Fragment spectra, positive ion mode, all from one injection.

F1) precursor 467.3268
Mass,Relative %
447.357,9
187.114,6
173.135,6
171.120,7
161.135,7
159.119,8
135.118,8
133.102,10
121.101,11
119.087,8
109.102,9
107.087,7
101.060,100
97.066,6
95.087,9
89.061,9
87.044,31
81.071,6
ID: Fragments with one fitting formula: 133.102 C10H13+, 121.101 C9H13+, 109.102 C8H13+, 107.087 C8H11+, 97.066 C6H9O+, 95.087 C7H11+, 89.061 C4H9O2+, 87.044 C4H7O2+, 81.071 C6H9+. RT = 261 s

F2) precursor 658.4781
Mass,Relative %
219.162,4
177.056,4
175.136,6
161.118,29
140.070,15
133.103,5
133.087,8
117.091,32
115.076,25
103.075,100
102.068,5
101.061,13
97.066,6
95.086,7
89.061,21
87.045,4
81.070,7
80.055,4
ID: Fragments with one fitting formula: 101.061 C5H9O2+, 97.066 C6H9O+, 95.086 C7H11+, 89.061 C4H9O2+, 81.070 C6H9+. Often a marker: 89.061 (polyethylene glycol unit); isomers are possible. RT = 277 s

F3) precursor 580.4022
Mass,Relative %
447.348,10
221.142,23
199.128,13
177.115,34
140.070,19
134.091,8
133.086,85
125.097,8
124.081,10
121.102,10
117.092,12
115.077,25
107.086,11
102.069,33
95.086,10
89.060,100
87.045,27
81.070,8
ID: Fragments with one fitting formula: 125.097 C8H13O+, 121.102 C9H13+, 117.092 C6H13O2+, 115.077 C6H11O2+, 107.086 C8H11+, 95.086 C7H11+, 89.060 C4H9O2+, 87.045 C4H7O2+, 81.070 C6H9+. Often a marker: 89.060 (polyethylene glycol unit); isomers are possible. RT = 281 s

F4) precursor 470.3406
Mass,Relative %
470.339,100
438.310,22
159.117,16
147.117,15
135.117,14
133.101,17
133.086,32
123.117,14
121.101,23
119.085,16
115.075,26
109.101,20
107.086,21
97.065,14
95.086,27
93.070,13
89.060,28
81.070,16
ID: Fragments with one fitting formula: 159.117 C12H15+, 147.117 C11H15+, 135.117 C10H15+, 133.101 C10H13+, 123.117 C9H15+, 121.101 C9H13+, 119.085 C9H11+, 109.101 C8H13+, 107.086 C8H11+, 95.086 C7H11+, 93.070 C7H9+, 89.060 C4H9O2+, 81.070 C6H9+. Often a marker: 89.060 (polyethylene glycol unit); isomers are possible. RT = 305 s

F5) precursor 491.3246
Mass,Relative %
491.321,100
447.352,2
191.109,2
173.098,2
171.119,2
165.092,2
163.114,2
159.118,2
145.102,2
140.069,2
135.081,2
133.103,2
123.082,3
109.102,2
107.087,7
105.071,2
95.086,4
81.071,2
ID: Fragments with one fitting formula: 145.102 C11H13+, 123.082 C8H11O+, 109.102 C8H13+, 107.087 C8H11+, 105.071 C8H9+, 95.086 C7H11+, 81.071 C6H9+. RT = 216 s

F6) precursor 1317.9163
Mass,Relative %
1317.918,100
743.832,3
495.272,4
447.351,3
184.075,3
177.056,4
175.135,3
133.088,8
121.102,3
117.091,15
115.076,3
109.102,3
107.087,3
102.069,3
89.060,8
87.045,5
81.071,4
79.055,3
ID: [M+Na]+ of C66H134O23; best candidate, uncertain: CC(O)COC(C)COC(C)COC(C)COC(C)COC(C)COC(C)COC(C)COC(C)COC(C)COC(C)COC(C)COC(C)COC(C)COC(C)COC(C)COC(C)COC(C)COC(C)COC(C)COC(C)COC(C)CO. This ion alone may not settle the call. RT = 355 s.
Peak formulas, by exact mass: 1317.918: C66H134NaO23+ precursor | 447.351: C28H47O4+ | 177.056: C10H9O3+ | 121.102: C9H13+ | 117.091: C6H13O2+ | 115.076: C6H11O2+ | 109.102: C8H13+ | 107.087: C8H11+ | 89.060: C4H9O2+ | 87.045: C4H7O2+ | 81.071: C6H9+ | 79.055: C6H7+

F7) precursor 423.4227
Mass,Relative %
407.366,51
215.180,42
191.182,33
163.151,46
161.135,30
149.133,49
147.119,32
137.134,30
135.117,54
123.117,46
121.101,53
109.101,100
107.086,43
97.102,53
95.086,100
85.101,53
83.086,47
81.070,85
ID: Likely formula C28H54O2 ([M+H]+, ion C28H55O2+). RT = 416 s.
Peak formulas, by exact mass: 149.133: C11H17+ | 135.117: C10H15+ | 123.117: C9H15+ | 121.101: C9H13+ | 109.101: C8H13+ | 107.086: C8H11+ | 97.102: C7H13+ | 95.086: C7H11+ | 85.101: C6H13+ | 83.086: C6H11+ | 81.070: C6H9+

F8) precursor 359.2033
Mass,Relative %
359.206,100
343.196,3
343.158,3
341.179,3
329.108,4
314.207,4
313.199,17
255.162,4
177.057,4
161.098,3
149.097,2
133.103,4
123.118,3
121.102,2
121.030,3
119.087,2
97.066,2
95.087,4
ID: Losses from the precursor: CH2O2 to 313.199. Fragments with one fitting formula: 149.097 C10H13O+, 121.102 C9H13+, 119.087 C9H11+, 97.066 C6H9O+, 95.087 C7H11+. RT = 206 s

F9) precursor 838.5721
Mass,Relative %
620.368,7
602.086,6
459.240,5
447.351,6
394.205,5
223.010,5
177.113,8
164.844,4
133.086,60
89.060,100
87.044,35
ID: Fragments with one fitting formula: 89.060 C4H9O2+, 87.044 C4H7O2+. Often a marker: 89.060 (polyethylene glycol unit); isomers are possible. RT = 232 s

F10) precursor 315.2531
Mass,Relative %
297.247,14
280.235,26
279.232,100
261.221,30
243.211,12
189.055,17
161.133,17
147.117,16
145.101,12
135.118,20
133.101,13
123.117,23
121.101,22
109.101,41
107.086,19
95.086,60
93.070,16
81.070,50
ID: Losses from the precursor: 2 H2O to 279.232, 3 H2O to 261.221. Fragments with one fitting formula: 123.117 C9H15+, 109.101 C8H13+, 107.086 C8H11+, 95.086 C7H11+, 93.070 C7H9+, 81.070 C6H9+. RT = 224 s

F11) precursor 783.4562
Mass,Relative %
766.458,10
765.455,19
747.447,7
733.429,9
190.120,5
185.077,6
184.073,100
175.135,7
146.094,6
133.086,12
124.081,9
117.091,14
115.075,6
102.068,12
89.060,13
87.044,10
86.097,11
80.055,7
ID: Fragments with one fitting formula: 89.060 C4H9O2+, 87.044 C4H7O2+, 86.097 C5H12N+. RT = 405 s

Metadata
Species: Zea mays
MS platform: Q-Exactive
Preparation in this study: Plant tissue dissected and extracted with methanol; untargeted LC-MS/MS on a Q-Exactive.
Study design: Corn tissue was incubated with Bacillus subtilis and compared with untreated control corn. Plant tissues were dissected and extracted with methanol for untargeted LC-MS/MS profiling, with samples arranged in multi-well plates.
Treatment: untreated control
Extract: methanol
Material: corn plant tissue
Title: Corn-Bacillus Interaction V
Accession: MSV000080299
